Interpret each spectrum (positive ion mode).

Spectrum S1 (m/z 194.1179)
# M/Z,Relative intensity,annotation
58.0656,10,C3H8N+
81.0700,5,C6H9+
89.0598,16,
93.0700,6,C7H9+
107.0856,6,C8H11+ (loss of C3H5NO2)
109.9588,5,
135.0443,31,C8H7O2+ (loss of C3H9N)
135.0807,6,C9H11O+ (loss of C2H5NO)
135.1172,9,C10H15+ (loss of CHNO2)
138.1281,7,C9H16N+ (loss of C2O2)
149.0965,5,C10H13O+ (loss of CH3NO)
166.1229,9,C10H16NO+ (loss of CO)
170.9732,6,
194.1181,100,C11H16NO2+ precursor
Assignment: Likely formula C11H15NO2 ([M+H]+, ion C11H16NO2+). Estimated probability 0.84. RT 2.9 min.

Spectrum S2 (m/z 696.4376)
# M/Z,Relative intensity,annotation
73.0651,3,
87.0442,16,C4H7O2+
89.0598,100,C4H9O2+ (*CCOCCO)
90.0631,3,
131.0706,4,C6H11O3+
133.0862,53,C6H13O3+ (*CCOCCOCCO)
134.0895,3,
175.0968,2,
177.1124,10,C8H17O4+ (*CCOCCOCCOCCO)
Assignment: [M+NH4]+ of C30H62O16, probably HO-PEG15-OH, OCCOCCOCCOCCOCCOCCOCCOCCOCCOCCOCCOCCOCCOCCOCCO. Estimated probability 0.89. RT 2.9 min.
Chance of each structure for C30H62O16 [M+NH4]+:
  HO-PEG15-OH, OCCOCCOCCOCCOCCOCCOCCOCCOCCOCCOCCOCCOCCOCCOCCO (0.89)
  not listed (0.11)

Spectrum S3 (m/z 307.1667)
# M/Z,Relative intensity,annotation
55.0547,5,C4H7+
83.0857,13,C6H11+
93.0701,3,
99.0441,4,C5H7O2+
126.0916,38,C7H12NO+
136.0761,24,C8H10NO+
138.0917,12,C8H12NO+
152.0707,6,C8H10NO2+
164.0707,100,C9H10NO2+
165.0742,11,
166.0865,11,C9H12NO2+
182.0816,27,C9H12NO3+
183.0852,3,
291.1706,22,
Assignment: Best ion formula, uncertain: C16H23N2O4+. Estimated probability 0.51. RT 2.9 min.

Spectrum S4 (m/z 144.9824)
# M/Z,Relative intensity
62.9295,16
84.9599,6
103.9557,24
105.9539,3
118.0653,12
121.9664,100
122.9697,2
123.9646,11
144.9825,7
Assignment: Reads as inorganic or metal-containing ion. Estimated probability 0.80. RT 2.9 min.

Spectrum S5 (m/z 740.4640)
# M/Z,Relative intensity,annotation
73.0651,2,
87.0442,18,C4H7O2+
89.0598,100,C4H9O2+ (*CCOCCO)
90.0632,4,
131.0706,4,
133.0863,54,C6H13O3+ (*CCOCCOCCO)
134.0896,3,
175.0968,2,
177.1125,10,C8H17O4+ (*CCOCCOCCOCCO)
Assignment: [M+NH4]+ of C32H66O17, probably HO-PEG16-OH, OCCOCCOCCOCCOCCOCCOCCOCCOCCOCCOCCOCCOCCOCCOCCOCCO. Estimated probability 0.84. RT 2.9 min.
Chance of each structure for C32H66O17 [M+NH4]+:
  HO-PEG16-OH, OCCOCCOCCOCCOCCOCCOCCOCCOCCOCCOCCOCCOCCOCCOCCOCCO (0.84)
  not listed (0.16)

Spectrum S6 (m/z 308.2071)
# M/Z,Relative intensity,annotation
83.0858,36,C6H11+
85.0651,36,C5H9O+
93.0700,31,C7H9+
95.0857,35,C7H11+
99.0442,50,C5H7O2+
100.0758,33,
107.0858,37,C8H11+
123.0808,38,C8H11O+
125.0963,38,C8H13O+
126.0917,100,
164.0707,67,C9H10NO2+
166.0865,37,C9H12NO2+
291.1710,47,
291.1949,32,
Assignment: Best ion formula, uncertain: C14H30NO6+. Estimated probability 0.78. RT 3.0 min.

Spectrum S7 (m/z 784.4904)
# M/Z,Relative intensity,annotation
73.0651,3,
87.0442,21,C4H7O2+
89.0598,100,C4H9O2+ (*CCOCCO)
90.0632,4,
117.0912,2,
131.0706,4,
133.0863,50,C6H13O3+ (*CCOCCOCCO)
134.0896,3,
175.0969,2,
177.1125,8,C8H17O4+ (*CCOCCOCCOCCO)
Assignment: [M+NH4]+ of C34H70O18, probably HO-PEG17-OH, OCCOCCOCCOCCOCCOCCOCCOCCOCCOCCOCCOCCOCCOCCOCCOCCOCCO. Estimated probability 0.87. RT 3.0 min.
Chance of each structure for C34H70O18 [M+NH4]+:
  HO-PEG17-OH, OCCOCCOCCOCCOCCOCCOCCOCCOCCOCCOCCOCCOCCOCCOCCOCCOCCO (0.87)
  not listed (0.13)

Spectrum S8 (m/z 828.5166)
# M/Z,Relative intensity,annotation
73.0651,3,
87.0442,24,C4H7O2+
89.0598,100,C4H9O2+ (*CCOCCO)
90.0631,4,
117.0912,2,
131.0706,4,C6H11O3+
133.0863,48,C6H13O3+ (*CCOCCOCCO)
134.0896,3,
175.0968,2,
177.1124,9,C8H17O4+ (*CCOCCOCCOCCO)
Assignment: [M+NH4]+ of C36H74O19, probably OCCOCCOCCOCCOCCOCCOCCOCCOCCOCCOCCOCCOCCOCCOCCOCCOCCOCCO. Estimated probability 0.70. RT 3.0 min.
Chance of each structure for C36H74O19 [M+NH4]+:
  OCCOCCOCCOCCOCCOCCOCCOCCOCCOCCOCCOCCOCCOCCOCCOCCOCCOCCO (0.70)
  not listed (0.30)

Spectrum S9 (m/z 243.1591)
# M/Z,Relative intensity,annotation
81.0701,18,C6H9+
93.0700,17,C7H9+
97.0650,16,C6H9O+
121.1014,17,C9H13+
123.0806,20,C8H11O+
125.0963,16,C8H13O+
167.1069,100,C10H15O2+ (loss of C3H8O2)
169.0860,17,C9H13O3+ (loss of C4H10O)
183.1019,20,C10H15O3+ (loss of C3H8O)
183.1385,15,C11H19O2+ (loss of C2H4O2)
191.1070,16,C12H15O2+ (loss of CH8O2)
198.1858,39,
209.1176,33,C12H17O3+ (loss of CH6O)
227.1279,41,C12H19O4+ (loss of CH4)
Assignment: Likely formula C13H22O4 ([M+H]+, ion C13H23O4+). Estimated probability 0.85. RT 3.0 min.

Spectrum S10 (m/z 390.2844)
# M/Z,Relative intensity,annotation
57.0704,10,C4H9+
71.0859,15,C5H11+
99.0442,6,C5H7O2+
123.0806,5,C8H11O+
125.0965,5,C8H13O+
149.0236,100,C8H5O3+
153.0914,4,C9H13O2+
155.1067,4,
167.0342,11,C8H7O4+
193.0868,6,C11H13O3+
211.0970,4,C11H15O4+
284.0999,9,
291.1956,4,C18H27O3+ (loss of C2H13NO3)
326.1110,4,
Assignment: Best ion formula, uncertain: C20H40NO6+. A better scan would help confirm this. Estimated probability 0.80. RT 3.0 min.

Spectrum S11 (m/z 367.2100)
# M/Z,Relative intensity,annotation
95.0856,5,C7H11+
99.0442,10,C5H7O2+
109.0650,6,C7H9O+
121.0650,6,C8H9O+
123.0445,6,C7H7O2+
123.0806,10,C8H11O+
149.0598,8,C9H9O2+
149.0963,6,C10H13O+
153.0912,6,C9H13O2+
167.1069,7,C10H15O2+
189.1280,5,C13H17O+
333.2065,7,
349.1985,7,C18H30NaO5+ (loss of H2O)
367.2092,100,C18H32NaO6+ precursor
Assignment: Best ion formula, uncertain: C18H32NaO6+. A better scan would help confirm this. Estimated probability 0.84. RT 3.1 min.

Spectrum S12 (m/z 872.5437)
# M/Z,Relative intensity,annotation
73.0651,3,
87.0442,22,C4H7O2+
89.0598,100,C4H9O2+ (*CCOCCO)
90.0631,3,
131.0706,5,C6H11O3+
133.0862,48,C6H13O3+ (*CCOCCOCCO)
134.0895,2,
175.0969,3,
177.1125,9,C8H17O4+ (*CCOCCOCCOCCO)
Assignment: [M+NH4]+ of C38H78O20, probably OCCOCCOCCOCCOCCOCCOCCOCCOCCOCCOCCOCCOCCOCCOCCOCCOCCOCCOCCO. Estimated probability 0.73. RT 3.1 min.
Chance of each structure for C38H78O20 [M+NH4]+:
  OCCOCCOCCOCCOCCOCCOCCOCCOCCOCCOCCOCCOCCOCCOCCOCCOCCOCCOCCO (0.73)
  not listed (0.27)

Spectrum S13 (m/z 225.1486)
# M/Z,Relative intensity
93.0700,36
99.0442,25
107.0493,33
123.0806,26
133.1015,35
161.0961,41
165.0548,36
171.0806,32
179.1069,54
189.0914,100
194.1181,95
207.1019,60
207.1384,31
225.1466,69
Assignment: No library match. Formula: undetermined. Losses from the precursor: H2O to 207.1384, C2H6O to 179.1069. Low-mass fragments fit 133.1015 C10H13+, 123.0806 C8H11O+, 107.0493 C7H7O+, 99.0442 C5H7O2+, 93.0700 C7H9+. RT 3.1 min.

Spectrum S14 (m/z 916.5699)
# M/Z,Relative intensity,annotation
73.0652,3,
87.0442,25,C4H7O2+
89.0598,100,C4H9O2+ (*CCOCCO)
90.0631,4,
131.0706,6,C6H11O3+
133.0862,47,C6H13O3+ (*CCOCCOCCO)
134.0895,3,
175.0969,3,
177.1124,8,C8H17O4+ (*CCOCCOCCOCCO)
Assignment: [M+NH4]+ of C40H82O21, probably OCCOCCOCCOCCOCCOCCOCCOCCOCCOCCOCCOCCOCCOCCOCCOCCOCCOCCOCCOCCO. Estimated probability 0.77. RT 3.1 min.
Chance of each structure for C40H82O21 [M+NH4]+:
  OCCOCCOCCOCCOCCOCCOCCOCCOCCOCCOCCOCCOCCOCCOCCOCCOCCOCCOCCOCCO (0.77)
  not listed (0.23)

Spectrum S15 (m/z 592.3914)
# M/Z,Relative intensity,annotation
73.0287,2,
73.0651,50,C4H9O+
74.0685,3,
87.0441,13,C4H7O2+
89.0598,100,C4H9O2+
90.0631,3,
117.0185,11,C4H5O4+
117.0912,60,C6H13O2+
118.0947,4,
131.0705,3,
133.0862,48,C6H13O3+
161.1173,13,C8H17O3+
177.1124,11,C8H17O4+
180.1022,6,C10H14NO2+
Assignment: [M+NH4]+ of C26H54O13; best candidate, uncertain: CCOCCOCCOCCOCCOCCOCCOCCOCCOCCOCCOCCOCCO. Estimated probability 0.61. RT 3.1 min.
Chance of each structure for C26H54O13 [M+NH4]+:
  CCOCCOCCOCCOCCOCCOCCOCCOCCOCCOCCOCCOCCO (0.61)
  not listed (0.39)

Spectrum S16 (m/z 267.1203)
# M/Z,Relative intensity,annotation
69.0338,6,C4H5O+
99.0441,20,C5H7O2+
123.0806,6,C8H11O+
125.0601,4,C7H9O2+
127.0756,4,C7H11O2+
149.0963,6,C10H13O+
167.1069,4,C10H15O2+
189.1278,4,
191.1069,5,C12H15O2+ (loss of H5NaO3)
209.1176,19,C12H17O3+ (loss of H3NaO2)
231.1380,6,
245.0700,7,
249.1486,11,
267.1204,100,C12H20NaO5+ precursor
Assignment: Likely formula C12H20O5 ([M+Na]+, ion C12H20NaO5+). Estimated probability 0.85. RT 3.1 min.

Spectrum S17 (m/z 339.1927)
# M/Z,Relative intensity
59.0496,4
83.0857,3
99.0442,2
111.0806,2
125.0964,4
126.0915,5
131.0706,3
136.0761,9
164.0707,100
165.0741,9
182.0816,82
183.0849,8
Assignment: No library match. Formula: undetermined. Low-mass fragments fit 136.0761 C8H10NO+, 126.0915 C7H12NO+. RT 3.1 min.

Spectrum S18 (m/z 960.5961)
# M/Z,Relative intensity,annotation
73.0651,4,C4H9O+
87.0442,29,C4H7O2+
89.0598,100,C4H9O2+ (*CCOCCO)
90.0631,4,
117.0913,3,
131.0706,5,C6H11O3+
133.0863,47,C6H13O3+ (*CCOCCOCCO)
134.0897,2,
175.0968,2,
177.1124,6,C8H17O4+ (*CCOCCOCCOCCO)
Assignment: [M+NH4]+ of C42H86O22, probably OCCOCCOCCOCCOCCOCCOCCOCCOCCOCCOCCOCCOCCOCCOCCOCCOCCOCCOCCOCCOCCO. Class: Organooxygen compounds. Estimated probability 0.77. RT 3.1 min.
Chance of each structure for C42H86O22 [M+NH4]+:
  OCCOCCOCCOCCOCCOCCOCCOCCOCCOCCOCCOCCOCCOCCOCCOCCOCCOCCOCCOCCOCCO (0.77)
  not listed (0.23)

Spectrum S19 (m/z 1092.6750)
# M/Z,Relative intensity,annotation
73.0651,3,
87.0442,28,C4H7O2+
89.0598,100,C4H9O2+ (*CCOCCO)
90.0631,4,
113.0599,4,
117.0912,4,C6H13O2+
131.0706,6,C6H11O3+
133.0862,43,C6H13O3+ (*CCOCCOCCO)
134.0896,3,
175.0968,2,
177.1124,8,C8H17O4+ (*CCOCCOCCOCCO)
Assignment: [M+NH4]+ of C48H98O25, probably OCCOCCOCCOCCOCCOCCOCCOCCOCCOCCOCCOCCOCCOCCOCCOCCOCCOCCOCCOCCOCCOCCOCCOCCO. Estimated probability 0.71. RT 3.2 min.
Chance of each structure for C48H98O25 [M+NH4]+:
  OCCOCCOCCOCCOCCOCCOCCOCCOCCOCCOCCOCCOCCOCCOCCOCCOCCOCCOCCOCCOCCOCCOCCOCCO (0.71)
  not listed (0.29)

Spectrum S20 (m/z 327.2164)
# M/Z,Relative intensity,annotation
59.0496,100,C3H7O+
85.0649,20,C5H9O+
93.0700,23,C7H9+
99.0442,42,C5H7O2+
107.0857,32,C8H11+
109.0650,22,C7H9O+
121.1015,19,C9H13+
123.0806,23,C8H11O+
125.0964,41,C8H13O+
137.0965,20,C9H13O+
149.0963,24,C10H13O+
167.1069,30,C10H15O2+
281.1746,21,C16H25O4+ (loss of C2H6O)
293.1747,31,C17H25O4+ (loss of CH6O)
Assignment: Likely formula C18H30O5 ([M+H]+, ion C18H31O5+). Estimated probability 0.83. RT 3.2 min.

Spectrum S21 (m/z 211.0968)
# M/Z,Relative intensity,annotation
105.0337,56,C7H5O+
106.0370,5,
149.0599,100,C9H9O2+ (loss of C2H6O2)
150.0632,11,
Assignment: Tentatively 2-(2-Hydroxyethoxy)ethyl benzoate, O=C(OCCOCCO)c1ccccc1 or a related isomer (C11H14O4, [M+H]+). Class: Benzene and substituted derivatives. Estimated probability 0.52. RT 3.2 min.
Chance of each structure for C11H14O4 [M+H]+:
  2-(2-Hydroxyethoxy)ethyl benzoate, O=C(OCCOCCO)c1ccccc1 (0.44)
  not listed (0.56)

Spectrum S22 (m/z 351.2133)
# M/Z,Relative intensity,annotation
99.0440,3,C5H7O2+
107.0492,4,C7H7O+
109.0649,3,C7H9O+
123.0806,3,C8H11O+
148.0760,10,
166.0866,12,
231.1490,4,
235.0945,15,C11H16NaO4+
251.1259,2,C12H20NaO4+
273.1600,3,
291.1699,3,
293.1360,6,C14H22NaO5+ (loss of C4H10)
333.2041,4,C18H30NaO4+ (loss of H2O)
351.2142,100,C18H32NaO5+ precursor
Assignment: Likely formula C18H32O5 ([M+Na]+, ion C18H32NaO5+). Estimated probability 0.78. RT 3.2 min.

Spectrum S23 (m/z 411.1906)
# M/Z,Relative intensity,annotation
59.0497,11,C3H7O+
73.0287,5,C3H5O2+
80.0547,3,
89.0598,14,
103.0755,8,C5H11O2+
125.0963,4,
133.0864,7,
145.0288,18,C9H5O2+
147.0444,33,C9H7O2+
177.0550,100,C10H9O3+
178.0584,9,
218.1175,6,C13H16NO2+
235.1443,26,C13H19N2O2+
265.1548,21,C14H21N2O3+
Assignment: [M+H]+ of C23H26N2O5; best candidate, uncertain: COc1cc(C=CC(=O)NCCCCNC(=O)C=Cc2ccc(O)cc2)ccc1O. Estimated probability 0.69. RT 3.4 min.
Chance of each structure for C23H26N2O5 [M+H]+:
  COc1cc(C=CC(=O)NCCCCNC(=O)C=Cc2ccc(O)cc2)ccc1O (0.69)
  Coumaroyl feruloylputrescine, COc1cc(C=CC(=O)N(CCCCN)C(=O)C=Cc2ccc(O)cc2)ccc1O (0.04)
  not listed (0.27)

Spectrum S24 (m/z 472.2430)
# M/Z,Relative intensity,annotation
89.0598,4,
124.0761,5,C7H10NO+
168.0658,6,C8H10NO3+
168.1021,4,
180.1022,100,C10H14NO2+
181.1056,10,
303.1706,21,C17H23N2O3+
304.1741,4,
347.1604,27,C18H23N2O5+
348.1638,5,
Assignment: Best ion formula, uncertain: C25H34N3O6+. A better scan would help confirm this. Estimated probability 0.64. RT 3.4 min.

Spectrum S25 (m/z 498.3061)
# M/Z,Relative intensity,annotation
89.0599,39,C4H9O2+
99.0442,21,C5H7O2+
133.0863,17,C6H13O3+
227.1432,42,C16H19O+
265.1587,20,C19H21O+
307.1698,39,
325.1801,47,
343.1902,20,
367.1909,20,C23H27O4+
385.2010,17,C23H29O5+
409.2377,23,C26H33O4+ (loss of H11NO4)
427.2483,27,C26H35O5+ (loss of H9NO3)
445.2587,100,C26H37O6+ (loss of 2 H2O + NH3)
446.2624,32,
Assignment: Likely formula C26H40O8 ([M+NH4]+, ion C26H44NO8+). Estimated probability 0.80. RT 3.4 min.

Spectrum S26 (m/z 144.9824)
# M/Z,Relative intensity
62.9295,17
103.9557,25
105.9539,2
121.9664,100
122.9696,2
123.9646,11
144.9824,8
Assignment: Reads as inorganic or metal-containing ion. Estimated probability 0.80. RT 4.1 min.

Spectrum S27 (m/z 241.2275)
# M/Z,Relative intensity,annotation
57.0704,5,C4H9+
61.0401,18,
69.0702,20,C5H9+
73.0399,92,C2H5N2O+
83.0857,12,C6H11+
95.0855,5,C7H11+
97.1012,9,C7H13+
111.1170,7,C8H15+
121.1014,4,C9H13+
159.9691,5,
177.1638,4,C13H21+ (loss of CH8N2O)
198.2220,7,C13H28N+ (loss of HNCO)
223.1696,4,
241.2275,100,C14H29N2O+ precursor
Assignment: Likely formula C14H28N2O ([M+H]+, ion C14H29N2O+). Estimated probability 0.87. RT 4.4 min.
Chance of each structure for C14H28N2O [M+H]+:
  4-undecylimidazolidin-2-one, CCCCCCCCCCCC1CNC(=O)N1 (0.08)
  5,5-dipentyl-1,3-diazinan-2-one, CCCCCC1(CCCCC)CNC(=O)NC1 (0.07)
  4,5,6-tri(propan-2-yl)-1,3-diazepan-2-one, CC(C)C1CNC(=O)NC(C(C)C)C1C(C)C (0.04)
  CCCCCC1(CCCCC)CCNC(=O)N1 (in silico) (0.03)
  not listed (0.78)

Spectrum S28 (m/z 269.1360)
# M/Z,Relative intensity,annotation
57.0704,37,C4H9+
69.0703,19,C5H9+
72.0447,20,
81.0701,13,C6H9+
83.0857,11,C6H11+
91.8917,20,
107.0857,15,C8H11+
109.1013,19,C8H13+
121.1016,14,C9H13+
127.1121,23,C8H15O+
233.1904,17,
251.2007,23,
254.1053,19,
269.1370,100,C12H22NaO5+ precursor
Assignment: Best ion formula, uncertain: C12H22NaO5+. The call may need more than this one scan. Estimated probability 0.70. RT 4.6 min.

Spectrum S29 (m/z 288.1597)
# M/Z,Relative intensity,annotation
69.0702,4,C5H9+
84.0810,12,C5H10N+
86.0966,61,C5H12N+
87.1000,3,
90.9767,7,
112.0759,14,C6H10NO+
131.0495,9,C9H7O+
135.0444,9,C8H7O2+
161.0598,13,C10H9O2+
162.0633,2,
201.0551,3,C12H9O3+ (loss of C5H13N)
202.0585,6,
220.9348,2,
288.1598,100,C17H22NO3+ precursor
Assignment: Tentatively Piperanine, O=C(C=CCCc1ccc2c(c1)OCO2)N1CCCCC1 or a related isomer (C17H21NO3, [M+H]+). Estimated probability 0.62. RT 4.6 min.

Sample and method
Organism: Homo sapiens
Mass spectrometer: Q Exactive
Study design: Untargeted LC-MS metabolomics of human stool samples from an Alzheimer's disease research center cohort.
Sample metadata: material: stool
Project: U19 Stanford ADRC Samples
Repository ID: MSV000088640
